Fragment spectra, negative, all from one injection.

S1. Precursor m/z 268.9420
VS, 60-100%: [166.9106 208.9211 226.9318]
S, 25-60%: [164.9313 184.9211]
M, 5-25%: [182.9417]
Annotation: Likely inorganic or metal-containing ion. Retention time: 26.0 min.

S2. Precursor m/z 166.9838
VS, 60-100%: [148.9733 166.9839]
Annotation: Likely inorganic or metal-containing ion. Retention time: 26.0 min.

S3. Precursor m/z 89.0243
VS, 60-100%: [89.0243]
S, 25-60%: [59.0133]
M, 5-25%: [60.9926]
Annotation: Likely formula C3H6O3 ([M-H]-, ion C3H5O3-). Retention time: 26.1 min.
Ranked candidates for C3H6O3 [M-H]-: 3-hydroxypropionic acid, O=C(O)CCO: 0.49 | Dihydroxyacetone, O=C(CO)CO: 0.14 | oxetane-2,2-diol, OC1(O)CCO1: 0.03 | other: 0.34
Peak formulas, by exact mass: 89.0243: precursor | 60.9926: CHO3- loss of C2H4 | 59.0133: C2H3O2- loss of CH2O

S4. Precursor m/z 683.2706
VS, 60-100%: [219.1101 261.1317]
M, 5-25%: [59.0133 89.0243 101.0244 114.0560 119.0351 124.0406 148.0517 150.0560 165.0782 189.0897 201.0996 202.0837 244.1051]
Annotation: Fragments with one fitting formula: 124.0406 C6H6NO2-, 119.0351 C4H7O4-, 114.0560 C5H8NO2-, 101.0244 C4H5O3-, 89.0243 C3H5O3-. No formula scored well. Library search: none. Retention time: 26.1 min.

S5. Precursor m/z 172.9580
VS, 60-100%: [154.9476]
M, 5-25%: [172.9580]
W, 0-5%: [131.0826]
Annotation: Likely inorganic or metal-containing ion. Retention time: 26.1 min.

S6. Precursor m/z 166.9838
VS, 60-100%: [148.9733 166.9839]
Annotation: Likely inorganic or metal-containing ion. Retention time: 26.2 min.

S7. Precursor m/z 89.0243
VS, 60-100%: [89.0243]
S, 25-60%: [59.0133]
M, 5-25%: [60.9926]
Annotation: Likely formula C3H6O3 ([M-H]-, ion C3H5O3-). Retention time: 26.2 min.
Ranked candidates for C3H6O3 [M-H]-: 3-hydroxypropionic acid, O=C(O)CCO: 0.49 | Dihydroxyacetone, O=C(CO)CO: 0.14 | oxetane-2,2-diol, OC1(O)CCO1: 0.03 | other: 0.34
Peak formulas, by exact mass: 89.0243: precursor | 60.9926: CHO3- loss of C2H4 | 59.0133: C2H3O2- loss of CH2O

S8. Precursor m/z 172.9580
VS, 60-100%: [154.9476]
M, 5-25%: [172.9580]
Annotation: Likely inorganic or metal-containing ion. Retention time: 26.2 min.

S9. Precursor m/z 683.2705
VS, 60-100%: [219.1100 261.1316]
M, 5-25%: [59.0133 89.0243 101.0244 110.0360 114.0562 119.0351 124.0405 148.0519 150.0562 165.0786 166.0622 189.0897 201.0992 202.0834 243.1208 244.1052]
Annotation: Fragments with one fitting formula: 124.0405 C6H6NO2-, 119.0351 C4H7O4-, 114.0562 C5H8NO2-, 110.0360 C4H4N3O-, 101.0244 C4H5O3-, 89.0243 C3H5O3-. No formula scored well. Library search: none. Retention time: 26.2 min.

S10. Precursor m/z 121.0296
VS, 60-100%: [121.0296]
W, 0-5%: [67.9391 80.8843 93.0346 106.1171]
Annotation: Likely formula C7H6O2 ([M-H]-, ion C7H5O2-). Retention time: 26.3 min.

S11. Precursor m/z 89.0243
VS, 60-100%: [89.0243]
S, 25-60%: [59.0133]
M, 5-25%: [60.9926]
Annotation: Likely formula C3H6O3 ([M-H]-, ion C3H5O3-). Retention time: 26.3 min.
Ranked candidates for C3H6O3 [M-H]-: 3-hydroxypropionic acid, O=C(O)CCO: 0.49 | Dihydroxyacetone, O=C(CO)CO: 0.14 | oxetane-2,2-diol, OC1(O)CCO1: 0.03 | other: 0.34
Peak formulas, by exact mass: 89.0243: precursor | 60.9926: CHO3- loss of C2H4 | 59.0133: C2H3O2- loss of CH2O

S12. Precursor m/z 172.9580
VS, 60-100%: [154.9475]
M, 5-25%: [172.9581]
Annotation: Likely inorganic or metal-containing ion. Retention time: 26.3 min.

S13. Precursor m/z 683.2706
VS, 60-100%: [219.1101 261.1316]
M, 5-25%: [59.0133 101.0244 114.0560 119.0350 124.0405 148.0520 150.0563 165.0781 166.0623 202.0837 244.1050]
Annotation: Fragments with one fitting formula: 124.0405 C6H6NO2-, 119.0350 C4H7O4-, 114.0560 C5H8NO2-, 101.0244 C4H5O3-. No formula scored well. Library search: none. Retention time: 26.3 min.

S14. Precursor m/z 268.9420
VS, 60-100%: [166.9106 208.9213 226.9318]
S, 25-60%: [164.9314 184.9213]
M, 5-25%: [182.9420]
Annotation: Likely inorganic or metal-containing ion. Retention time: 26.4 min.

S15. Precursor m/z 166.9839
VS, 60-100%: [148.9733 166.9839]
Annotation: Likely iron adduct ion: FeC3H11O2S-. This scan alone may not settle the call. Retention time: 26.4 min.

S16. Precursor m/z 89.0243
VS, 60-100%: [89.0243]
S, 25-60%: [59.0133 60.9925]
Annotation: Likely formula C3H6O3 ([M-H]-, ion C3H5O3-). Retention time: 26.5 min.
Ranked candidates for C3H6O3 [M-H]-: 3-hydroxypropionic acid, O=C(O)CCO: 0.49 | Dihydroxyacetone, O=C(CO)CO: 0.14 | oxetane-2,2-diol, OC1(O)CCO1: 0.03 | other: 0.34
Peak formulas, by exact mass: 89.0243: precursor | 60.9925: CHO3- loss of C2H4 | 59.0133: C2H3O2- loss of CH2O

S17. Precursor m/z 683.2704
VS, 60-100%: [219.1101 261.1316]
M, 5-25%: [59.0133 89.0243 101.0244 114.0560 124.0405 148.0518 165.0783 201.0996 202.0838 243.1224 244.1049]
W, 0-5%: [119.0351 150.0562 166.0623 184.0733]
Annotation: Fragments with one fitting formula: 124.0405 C6H6NO2-, 114.0560 C5H8NO2-, 101.0244 C4H5O3-, 89.0243 C3H5O3-. No formula scored well. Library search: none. Retention time: 26.5 min.

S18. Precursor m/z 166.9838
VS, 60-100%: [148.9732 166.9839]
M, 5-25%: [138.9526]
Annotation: Likely iron adduct ion: FeC3H11O2S-. This scan alone may not settle the call. Retention time: 26.5 min.

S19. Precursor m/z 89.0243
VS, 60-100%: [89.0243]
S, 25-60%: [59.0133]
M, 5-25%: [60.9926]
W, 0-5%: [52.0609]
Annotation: Tentative composition C3H5O3-. Retention time: 26.6 min.
Ranked candidates for C3H6O3 [M-H]-: oxetane-2,2-diol, OC1(O)CCO1: 0.04 | Methoxyacetic acid, COCC(=O)O: 0.04 | 2-methyloxirane-2,3-diol, CC1(O)OC1O: 0.04 | other: 0.88
Peak formulas, by exact mass: 89.0243: precursor | 60.9926: CHO3- loss of C2H4 | 59.0133: C2H3O2- loss of CH2O

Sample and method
Organism or sample type: Mus musculus
Mass spectrometer: Thermo Exactive Plus Orbitrap
Sample: method: HILIC, negative mode; genotype: wild type; treatment: medium control (no LPS, complete medium); material: bone marrow-derived macrophages; time: 9 h; chromatography: HILIC; XBridge BEH Amide (150 x 2.1mm, 2.5um)
Title: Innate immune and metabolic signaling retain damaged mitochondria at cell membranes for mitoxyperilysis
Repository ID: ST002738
